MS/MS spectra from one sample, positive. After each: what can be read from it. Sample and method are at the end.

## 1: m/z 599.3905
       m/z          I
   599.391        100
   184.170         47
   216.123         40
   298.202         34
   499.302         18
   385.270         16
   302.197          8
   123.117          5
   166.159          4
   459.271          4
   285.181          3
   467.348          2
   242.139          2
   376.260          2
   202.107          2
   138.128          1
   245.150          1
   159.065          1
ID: Low-mass fragments fit 166.159 C11H20N+, 123.117 C9H15+. It comes off at 10.1 min.

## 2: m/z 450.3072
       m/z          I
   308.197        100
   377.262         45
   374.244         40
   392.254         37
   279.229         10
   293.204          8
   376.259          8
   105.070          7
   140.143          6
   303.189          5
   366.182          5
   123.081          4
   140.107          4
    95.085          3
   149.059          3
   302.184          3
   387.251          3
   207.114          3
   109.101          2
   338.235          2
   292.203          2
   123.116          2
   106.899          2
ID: Low-mass fragments fit 140.143 C9H18N+, 105.070 C8H9+. It comes off at 10.3 min.

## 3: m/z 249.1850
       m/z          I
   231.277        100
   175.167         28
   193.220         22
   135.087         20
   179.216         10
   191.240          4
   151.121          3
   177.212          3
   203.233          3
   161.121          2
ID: Ion formula C16H25O2+; adduct and structure open. A better scan would help confirm this. Much of the strong signal is not assigned to this ion. It comes off at 9.9 min.

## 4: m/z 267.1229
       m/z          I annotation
   119.049        100   C8H7O+
   113.060          7  C6H9O2+
   137.060          5  C8H9O2+
   109.101          5   C8H13+
   123.080          4
   249.184          4
   123.117          3
   121.101          3
   137.096          3
   239.143          2
    95.086          2
   207.174          2
   210.185          2
   221.190          2
    91.054          2
   131.070          2
ID: C14H19O5+; most likely C14H18O5 as [M+H]+. No structure assigned. Confidence 0.79. It comes off at 10.1 min.

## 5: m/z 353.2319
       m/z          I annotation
   149.060        100  C9H9O2+
   353.231         76 C20H33O5+ precursor
   231.102         57
   119.049         34   C8H7O+
   307.170         29
   203.107         26
   151.148         24  C11H19+
   247.167         23
   109.101         22   C8H13+
   135.081         19  C9H11O+
   277.177         18
   123.117         18   C9H15+
   121.028         16  C7H5O2+
    95.086         15   C7H11+
   189.091         14 C12H13O2+
   137.096         14  C9H13O+
   123.080         14  C8H11O+
   159.080         14 C11H11O+
   140.143         13
   121.101         13   C9H13+
   335.256         12
   325.180         12
   163.073         12
   187.112         12 C13H15O+
   149.096         11 C10H13O+
   165.089         11
   149.133         10  C11H17+
   285.125         10
ID: Best ion formula, uncertain: C20H33O5+. This spectrum alone may not be enough to confirm it. Confidence 0.64. It comes off at 10.1 min.

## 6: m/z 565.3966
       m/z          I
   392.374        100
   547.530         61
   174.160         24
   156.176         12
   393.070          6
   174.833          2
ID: Low-mass fragments fit 174.160 C8H20N3O+, 156.176 C10H22N+. It comes off at 10.6 min.

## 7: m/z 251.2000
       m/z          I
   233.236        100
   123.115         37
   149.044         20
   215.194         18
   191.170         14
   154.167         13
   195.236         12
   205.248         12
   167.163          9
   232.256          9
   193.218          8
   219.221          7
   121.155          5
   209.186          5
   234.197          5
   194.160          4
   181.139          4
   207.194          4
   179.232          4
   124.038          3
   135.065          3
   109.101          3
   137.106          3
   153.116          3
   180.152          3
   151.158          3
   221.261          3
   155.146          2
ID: Ion formula C16H27O2+; adduct and structure open. A better scan would help confirm this. Much of the strong signal is not assigned to this ion. It comes off at 10.1 min.

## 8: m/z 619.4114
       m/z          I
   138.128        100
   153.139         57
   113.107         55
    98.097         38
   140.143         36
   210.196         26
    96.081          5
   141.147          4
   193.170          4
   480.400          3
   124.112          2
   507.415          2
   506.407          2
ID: Low-mass fragments fit 153.139 C9H17N2+, 140.143 C9H18N+, 138.128 C9H16N+, 113.107 C6H13N2+, 98.097 C6H12N+. It comes off at 9.9 min.

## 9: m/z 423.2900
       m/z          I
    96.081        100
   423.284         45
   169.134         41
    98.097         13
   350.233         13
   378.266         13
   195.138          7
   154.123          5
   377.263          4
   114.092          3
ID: Low-mass fragments fit 98.097 C6H12N+, 96.081 C6H10N+. It comes off at 9.9 min.

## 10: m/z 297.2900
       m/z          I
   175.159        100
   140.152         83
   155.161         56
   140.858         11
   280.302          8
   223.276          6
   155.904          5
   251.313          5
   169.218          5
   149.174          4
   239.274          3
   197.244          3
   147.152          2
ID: Ion formula C18H37N2O+; adduct and structure open. A better scan would help confirm this. Much of the strong signal is not assigned to this ion. It comes off at 10.0 min.

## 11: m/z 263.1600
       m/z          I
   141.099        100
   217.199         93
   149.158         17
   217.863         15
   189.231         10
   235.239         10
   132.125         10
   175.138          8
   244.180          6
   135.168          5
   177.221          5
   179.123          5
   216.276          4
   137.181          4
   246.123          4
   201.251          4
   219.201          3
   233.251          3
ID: Best ion formula, uncertain: C14H24NaO3+. This ion alone may not settle the call. Much of the strong signal is not assigned to this ion. It comes off at 10.0 min.

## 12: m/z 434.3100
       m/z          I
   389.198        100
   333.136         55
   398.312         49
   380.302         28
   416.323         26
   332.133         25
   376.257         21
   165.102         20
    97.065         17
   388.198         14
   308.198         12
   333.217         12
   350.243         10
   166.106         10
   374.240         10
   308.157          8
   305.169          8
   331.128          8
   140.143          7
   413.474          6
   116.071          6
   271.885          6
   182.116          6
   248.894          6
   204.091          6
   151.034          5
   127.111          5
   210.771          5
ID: Low-mass fragments fit 140.143 C9H18N+, 116.071 C5H10NO2+. It comes off at 10.2 min.

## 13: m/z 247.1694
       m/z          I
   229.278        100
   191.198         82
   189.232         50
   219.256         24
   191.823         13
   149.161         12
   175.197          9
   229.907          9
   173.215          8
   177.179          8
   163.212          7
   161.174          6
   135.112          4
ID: Ion formula C16H23O2+; adduct and structure open. A better scan would help confirm this. Much of the strong signal is not assigned to this ion. It comes off at 10.4 min.

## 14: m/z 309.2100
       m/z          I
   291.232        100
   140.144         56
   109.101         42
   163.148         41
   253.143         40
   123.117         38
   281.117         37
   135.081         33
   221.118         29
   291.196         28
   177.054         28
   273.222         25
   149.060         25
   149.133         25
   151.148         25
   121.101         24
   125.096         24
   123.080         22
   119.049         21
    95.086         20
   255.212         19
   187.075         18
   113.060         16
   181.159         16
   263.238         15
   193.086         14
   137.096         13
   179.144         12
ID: Low-mass fragments fit 163.148 C12H19+, 151.148 C11H19+, 149.133 C11H17+, 140.144 C9H18N+, 123.117 C9H15+, 121.101 C9H13+, 109.101 C8H13+, 95.086 C7H11+. It comes off at 10.0 min.

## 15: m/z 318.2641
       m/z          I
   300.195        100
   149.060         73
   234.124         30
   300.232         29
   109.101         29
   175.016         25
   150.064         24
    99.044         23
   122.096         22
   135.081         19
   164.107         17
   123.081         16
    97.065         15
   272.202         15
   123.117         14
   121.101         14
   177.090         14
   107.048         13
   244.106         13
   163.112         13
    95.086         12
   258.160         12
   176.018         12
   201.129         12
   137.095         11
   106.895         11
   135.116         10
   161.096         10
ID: Low-mass fragments fit 109.101 C8H13+, 95.086 C7H11+. It comes off at 10.0 min.

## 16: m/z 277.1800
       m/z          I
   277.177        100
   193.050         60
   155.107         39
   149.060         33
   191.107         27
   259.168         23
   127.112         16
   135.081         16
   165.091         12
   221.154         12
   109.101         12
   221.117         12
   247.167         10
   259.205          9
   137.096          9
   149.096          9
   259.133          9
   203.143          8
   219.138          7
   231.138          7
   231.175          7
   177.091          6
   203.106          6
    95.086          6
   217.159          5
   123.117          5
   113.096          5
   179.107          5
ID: Neutral losses: CH2O2 to 231.175, C2H6O to 231.138, C4H8 to 221.117. Low-mass fragments fit 123.117 C9H15+, 109.101 C8H13+, 95.086 C7H11+. It comes off at 10.0 min.

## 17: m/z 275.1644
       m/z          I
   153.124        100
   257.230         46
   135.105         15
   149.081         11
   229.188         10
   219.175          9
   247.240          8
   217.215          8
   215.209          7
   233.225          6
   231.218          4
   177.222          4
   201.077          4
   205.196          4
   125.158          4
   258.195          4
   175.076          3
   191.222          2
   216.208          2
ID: Ion formula C17H23O3+; adduct and structure open. A better scan would help confirm this. Much of the strong signal is not assigned to this ion. It comes off at 9.9 min.

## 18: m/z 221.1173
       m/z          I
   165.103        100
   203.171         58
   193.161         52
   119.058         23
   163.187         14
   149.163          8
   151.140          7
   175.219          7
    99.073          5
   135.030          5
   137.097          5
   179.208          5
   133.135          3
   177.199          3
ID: Ion formula C13H17O3+; adduct and structure open. A better scan would help confirm this. Much of the strong signal is not assigned to this ion. It comes off at 10.7 min.

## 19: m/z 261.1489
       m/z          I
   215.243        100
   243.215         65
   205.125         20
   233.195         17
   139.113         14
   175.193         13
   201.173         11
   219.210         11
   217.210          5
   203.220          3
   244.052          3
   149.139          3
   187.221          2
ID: Ion formula C16H21O3+; adduct and structure open. A better scan would help confirm this. Much of the strong signal is not assigned to this ion. It comes off at 10.6 min.

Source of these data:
Source: Homo sapiens
MS platform: LTQ Orbitrap Velos
Preparation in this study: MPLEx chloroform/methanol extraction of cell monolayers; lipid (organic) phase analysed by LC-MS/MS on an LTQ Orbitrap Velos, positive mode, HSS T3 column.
Sample: treatment: icMERS-CoV infection; method: lipidomics LC-MS/MS positive mode, HSS T3 column, LTQ Orbitrap Velos; material: primary human airway epithelial cells; time: 48 h
Study: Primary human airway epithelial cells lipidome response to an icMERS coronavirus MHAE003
